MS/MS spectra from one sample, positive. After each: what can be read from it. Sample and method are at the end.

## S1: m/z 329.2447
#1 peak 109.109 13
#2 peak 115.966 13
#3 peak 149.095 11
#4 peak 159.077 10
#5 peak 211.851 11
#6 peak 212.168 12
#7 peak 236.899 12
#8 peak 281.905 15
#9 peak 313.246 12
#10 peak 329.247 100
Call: Composition C20H34NaO2+; not identified further. Another ion of the same compound would help confirm this. RT 590 s.

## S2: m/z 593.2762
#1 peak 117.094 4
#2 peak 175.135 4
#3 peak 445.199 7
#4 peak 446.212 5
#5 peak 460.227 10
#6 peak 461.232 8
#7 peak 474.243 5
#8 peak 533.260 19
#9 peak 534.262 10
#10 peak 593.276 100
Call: Best ion formula, uncertain: C35H37N4O5+. RT 590 s.

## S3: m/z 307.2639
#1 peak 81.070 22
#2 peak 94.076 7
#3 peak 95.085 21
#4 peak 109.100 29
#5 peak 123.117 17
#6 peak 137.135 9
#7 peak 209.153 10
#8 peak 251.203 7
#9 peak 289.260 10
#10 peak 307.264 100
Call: Composition C20H35O2+; not identified further. A better scan would help confirm this. RT 592 s.

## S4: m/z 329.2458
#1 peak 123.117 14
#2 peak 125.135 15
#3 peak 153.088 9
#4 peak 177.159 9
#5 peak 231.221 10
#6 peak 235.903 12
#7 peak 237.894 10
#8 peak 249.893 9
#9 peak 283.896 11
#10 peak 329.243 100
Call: Small ions: 123.117 C9H15+. Formula: undetermined. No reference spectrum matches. RT 592 s.

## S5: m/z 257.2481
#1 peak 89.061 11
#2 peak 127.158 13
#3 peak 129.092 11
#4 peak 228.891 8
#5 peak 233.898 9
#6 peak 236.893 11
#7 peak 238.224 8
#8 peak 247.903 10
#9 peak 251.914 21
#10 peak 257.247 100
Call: Best ion formula, uncertain: C16H33O2+. RT 594 s.

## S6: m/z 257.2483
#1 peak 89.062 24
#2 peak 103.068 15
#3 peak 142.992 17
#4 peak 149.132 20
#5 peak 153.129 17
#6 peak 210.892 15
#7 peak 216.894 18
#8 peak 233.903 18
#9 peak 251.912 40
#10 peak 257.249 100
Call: Best ion formula, uncertain: C16H33O2+. May be an in-source fragment. Much of the strong signal is not assigned to this ion. RT 596 s.

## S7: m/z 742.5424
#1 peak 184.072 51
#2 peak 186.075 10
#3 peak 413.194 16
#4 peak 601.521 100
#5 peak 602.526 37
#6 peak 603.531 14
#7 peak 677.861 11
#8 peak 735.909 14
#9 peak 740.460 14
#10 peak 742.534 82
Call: Best ion formula, uncertain: C41H77NO8P+. Likely class: Glycerophospholipids. (p = 0.79). RT 596 s.
Peak assignments: 184.072 C5H15NO4P+ | 413.194 C20H32NO6P+• | 601.521 C39H69O4+ | 742.534 C41H77NO8P+ precursor

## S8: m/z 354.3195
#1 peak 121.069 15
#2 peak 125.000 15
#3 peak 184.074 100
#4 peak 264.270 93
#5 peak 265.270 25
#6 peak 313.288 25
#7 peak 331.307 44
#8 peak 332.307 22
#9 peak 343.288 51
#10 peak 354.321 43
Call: Formula: undetermined. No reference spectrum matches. RT 597 s.

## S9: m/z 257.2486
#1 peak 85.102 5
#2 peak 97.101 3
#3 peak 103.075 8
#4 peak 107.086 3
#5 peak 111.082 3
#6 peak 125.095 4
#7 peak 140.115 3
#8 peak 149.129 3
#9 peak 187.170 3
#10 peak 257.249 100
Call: Composition C16H33O2+; not identified further. May be an in-source fragment. RT 597 s.

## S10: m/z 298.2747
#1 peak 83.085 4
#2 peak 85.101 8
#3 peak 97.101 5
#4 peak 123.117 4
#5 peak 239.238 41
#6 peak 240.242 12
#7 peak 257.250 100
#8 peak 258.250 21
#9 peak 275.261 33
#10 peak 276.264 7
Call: Composition C18H36NO2+; not identified further. A better scan would help confirm this. RT 599 s.

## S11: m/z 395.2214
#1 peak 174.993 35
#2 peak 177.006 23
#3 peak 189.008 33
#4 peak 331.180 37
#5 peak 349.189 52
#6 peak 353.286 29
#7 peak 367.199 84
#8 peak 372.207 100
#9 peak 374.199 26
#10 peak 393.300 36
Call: Probably not a sample metabolite as such: iron adduct ion, FeC17H38N3O2Na+. (p = 0.70). RT 599 s.

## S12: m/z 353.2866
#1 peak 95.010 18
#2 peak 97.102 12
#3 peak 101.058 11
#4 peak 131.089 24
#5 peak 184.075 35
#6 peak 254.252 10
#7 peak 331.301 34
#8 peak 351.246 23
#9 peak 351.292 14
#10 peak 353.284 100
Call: Small ions: 97.102 C7H13+. Formula: undetermined. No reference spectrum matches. RT 602 s.

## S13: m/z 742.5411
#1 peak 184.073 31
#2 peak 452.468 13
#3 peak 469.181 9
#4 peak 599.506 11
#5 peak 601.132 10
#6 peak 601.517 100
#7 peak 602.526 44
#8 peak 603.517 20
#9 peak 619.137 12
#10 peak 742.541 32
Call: Best ion formula, uncertain: C41H77NO8P+. Likely class: Glycerophospholipids. (p = 0.87). RT 605 s.
Peak assignments: 184.073 C5H15NO4P+ | 599.506 C39H67O4+ | 601.517 C39H69O4+ | 602.526 C35H73NO4P+ | 742.541 C41H77NO8P+ precursor

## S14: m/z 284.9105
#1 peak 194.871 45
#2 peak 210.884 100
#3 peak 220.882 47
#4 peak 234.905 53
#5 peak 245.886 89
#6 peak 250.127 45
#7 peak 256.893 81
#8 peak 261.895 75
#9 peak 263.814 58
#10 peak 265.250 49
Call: Likely inorganic or metal-containing ion. A better scan would help confirm this. (p = 0.73). RT 607 s.

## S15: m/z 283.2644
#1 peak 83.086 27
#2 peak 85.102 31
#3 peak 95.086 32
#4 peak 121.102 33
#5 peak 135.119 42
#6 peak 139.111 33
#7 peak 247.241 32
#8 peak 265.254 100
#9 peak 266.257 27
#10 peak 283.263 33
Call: A weak lead: FA 18:1, C18H34O2, [M+H]+. (p = 0.51). RT 610 s.
Peak assignments: 83.086 C6H11+ | 85.102 C6H13+ | 95.086 C7H11+ | 121.102 C9H13+ | 139.111 C9H15O+ | 247.241 C18H31+ | 265.254 C18H33O+ | 283.263 C18H35O2+ precursor

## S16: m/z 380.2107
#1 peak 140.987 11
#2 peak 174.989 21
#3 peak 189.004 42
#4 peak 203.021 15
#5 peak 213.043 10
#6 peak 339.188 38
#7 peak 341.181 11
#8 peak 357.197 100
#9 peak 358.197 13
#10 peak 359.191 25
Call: Likely metal adduct ion. (p = 0.67). RT 610 s.

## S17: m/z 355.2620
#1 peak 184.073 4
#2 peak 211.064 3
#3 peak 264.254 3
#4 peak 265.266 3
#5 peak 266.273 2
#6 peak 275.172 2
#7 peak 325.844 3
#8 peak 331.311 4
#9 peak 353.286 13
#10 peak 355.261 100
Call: Composition C22H36NaO2+; not identified further. Another ion of the same compound would help confirm this. RT 612 s.

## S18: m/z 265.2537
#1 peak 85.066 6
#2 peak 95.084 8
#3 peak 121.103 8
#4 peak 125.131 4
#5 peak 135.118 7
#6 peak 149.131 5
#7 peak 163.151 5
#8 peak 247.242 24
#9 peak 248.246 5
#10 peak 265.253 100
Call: Composition C18H33O+; not identified further. A better scan would help confirm this. RT 612 s.

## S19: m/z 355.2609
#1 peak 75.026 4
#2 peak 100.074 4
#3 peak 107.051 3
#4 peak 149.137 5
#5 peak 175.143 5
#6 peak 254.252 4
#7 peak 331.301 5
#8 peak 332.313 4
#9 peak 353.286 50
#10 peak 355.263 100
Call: Composition C22H36NaO2+; not identified further. Another ion of the same compound would help confirm this. RT 613 s.

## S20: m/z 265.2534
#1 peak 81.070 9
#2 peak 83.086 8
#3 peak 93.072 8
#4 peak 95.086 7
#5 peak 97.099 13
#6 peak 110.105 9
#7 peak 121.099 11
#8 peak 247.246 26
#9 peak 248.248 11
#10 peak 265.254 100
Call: Composition C18H33O+; not identified further. RT 614 s.

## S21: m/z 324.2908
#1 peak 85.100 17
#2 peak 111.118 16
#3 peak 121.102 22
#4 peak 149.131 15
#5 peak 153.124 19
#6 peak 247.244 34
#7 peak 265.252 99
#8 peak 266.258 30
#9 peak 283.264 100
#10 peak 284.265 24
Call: Best ion formula, uncertain: C20H38NO2+. (p = 0.64). RT 614 s.
Peak assignments: 85.100 C6H13+ | 111.118 C8H15+ | 121.102 C9H13+ | 265.252 C18H33O+ | 283.264 C18H35O2+

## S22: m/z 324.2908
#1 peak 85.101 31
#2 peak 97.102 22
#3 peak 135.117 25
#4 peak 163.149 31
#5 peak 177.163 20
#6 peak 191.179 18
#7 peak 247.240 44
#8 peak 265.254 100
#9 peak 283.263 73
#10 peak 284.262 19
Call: Best ion formula, uncertain: C20H38NO2+. (p = 0.64). RT 615 s.
Peak assignments: 85.101 C6H13+ | 97.102 C7H13+ | 135.117 C10H15+ | 163.149 C12H19+ | 177.163 C13H21+ | 191.179 C14H23+ | 265.254 C18H33O+ | 283.263 C18H35O2+

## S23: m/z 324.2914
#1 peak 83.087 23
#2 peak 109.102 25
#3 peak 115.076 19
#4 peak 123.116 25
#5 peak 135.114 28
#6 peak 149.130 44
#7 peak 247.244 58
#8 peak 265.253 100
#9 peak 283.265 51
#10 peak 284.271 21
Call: Best ion formula, uncertain: C20H38NO2+. (p = 0.85). RT 616 s.
Peak assignments: 83.087 C6H11+ | 109.102 C8H13+ | 115.076 C6H11O2+ | 265.253 C18H33O+ | 283.265 C18H35O2+

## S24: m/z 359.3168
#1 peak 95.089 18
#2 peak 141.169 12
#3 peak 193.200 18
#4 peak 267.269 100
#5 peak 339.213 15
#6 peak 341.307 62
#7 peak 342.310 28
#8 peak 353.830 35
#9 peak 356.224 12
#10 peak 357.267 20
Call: Ion C21H43O4+, likely [M+H]+ of C21H42O4; structure open. (p = 0.82). RT 621 s.
Peak assignments: 267.269 C18H35O+ | 341.307 C21H41O3+

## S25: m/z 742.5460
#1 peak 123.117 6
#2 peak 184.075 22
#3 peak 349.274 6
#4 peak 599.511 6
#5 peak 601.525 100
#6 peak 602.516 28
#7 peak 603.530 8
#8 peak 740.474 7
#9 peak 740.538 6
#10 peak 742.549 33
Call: Mass differences fit C2H8NO4P to 601.525. Small ions: 123.117 C9H15+. Formula: undetermined. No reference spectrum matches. RT 627 s.

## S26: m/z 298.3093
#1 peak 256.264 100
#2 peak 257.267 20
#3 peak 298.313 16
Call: Ion C19H40NO+, likely [M+H]+ of C19H39NO; structure open. Likely class: Fatty Acyls. A better scan would help confirm this. (p = 0.92). RT 632 s.
Peak assignments: 256.264 C16H34NO+ | 298.313 C19H40NO+ precursor
Possible structures for C19H39NO [M+H]+ (probability): 0.30 Palmitoylisopropylamide, CCCCCCCCCCCCCCCC(=O)NC(C)C | 0.03 Hexadecanoic acid propylamide, CCCCCCCCCCCCCCCC(=O)NCCC | 0.67 other

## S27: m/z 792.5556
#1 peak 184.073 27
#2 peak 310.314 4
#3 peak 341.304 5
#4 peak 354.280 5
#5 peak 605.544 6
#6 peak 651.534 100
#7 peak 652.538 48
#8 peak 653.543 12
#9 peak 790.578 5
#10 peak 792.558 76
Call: Composition C45H79NO8P+; not identified further. RT 652 s.

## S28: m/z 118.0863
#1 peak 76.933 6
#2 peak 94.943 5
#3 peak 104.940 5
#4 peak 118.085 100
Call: Best ion formula, uncertain: C5H12NO2+. A better scan would help confirm this. RT 654 s.

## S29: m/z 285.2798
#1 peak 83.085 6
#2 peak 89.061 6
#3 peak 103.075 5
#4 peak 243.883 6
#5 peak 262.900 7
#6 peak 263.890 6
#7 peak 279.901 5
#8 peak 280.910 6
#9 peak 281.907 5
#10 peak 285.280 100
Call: Best ion formula, uncertain: C18H37O2+. RT 656 s.

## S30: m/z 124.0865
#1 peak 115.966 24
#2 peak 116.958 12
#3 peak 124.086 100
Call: Best ion formula, uncertain: C6H10N3+. A better scan would help confirm this. RT 656 s.

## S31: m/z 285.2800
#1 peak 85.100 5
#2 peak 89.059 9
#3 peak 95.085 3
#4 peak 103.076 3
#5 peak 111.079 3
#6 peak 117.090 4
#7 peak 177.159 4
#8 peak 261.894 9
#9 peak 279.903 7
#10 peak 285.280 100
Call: Composition C18H37O2+; not identified further. RT 657 s.

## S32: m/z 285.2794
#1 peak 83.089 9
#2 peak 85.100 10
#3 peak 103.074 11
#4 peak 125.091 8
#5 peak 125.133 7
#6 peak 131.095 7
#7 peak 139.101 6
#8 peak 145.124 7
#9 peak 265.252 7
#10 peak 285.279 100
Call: Composition C18H37O2+; not identified further. RT 658 s.

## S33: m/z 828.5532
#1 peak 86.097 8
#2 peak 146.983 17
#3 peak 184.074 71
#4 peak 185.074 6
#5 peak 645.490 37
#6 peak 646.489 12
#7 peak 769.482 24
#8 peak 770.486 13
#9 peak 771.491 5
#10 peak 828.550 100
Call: Best ion formula, uncertain: C46H80NNaO8P+. Likely class: Glycerophospholipids. (p = 0.89). RT 660 s.
Peak assignments: 86.097 C5H12N+ | 146.983 C2H5NaO4P+ | 769.482 C43H71NaO8P+ | 770.486 C43H72NaO8P+• | 828.550 C46H80NNaO8P+ precursor

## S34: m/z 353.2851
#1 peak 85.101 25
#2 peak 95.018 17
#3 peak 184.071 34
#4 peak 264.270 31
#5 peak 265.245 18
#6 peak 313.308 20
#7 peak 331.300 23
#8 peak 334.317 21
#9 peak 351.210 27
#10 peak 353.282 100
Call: Small ions: 85.101 C6H13+. Formula: undetermined. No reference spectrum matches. RT 661 s.

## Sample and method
Sample origin: Mus musculus
Acquired on: maXis
Preparation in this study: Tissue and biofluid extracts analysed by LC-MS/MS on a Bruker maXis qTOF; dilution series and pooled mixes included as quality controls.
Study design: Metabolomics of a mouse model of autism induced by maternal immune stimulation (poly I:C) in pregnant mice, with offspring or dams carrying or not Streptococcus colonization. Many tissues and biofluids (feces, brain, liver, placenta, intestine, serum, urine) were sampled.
Sample: material: small intestine; treatment: poly I:C, Streptococcus
Project: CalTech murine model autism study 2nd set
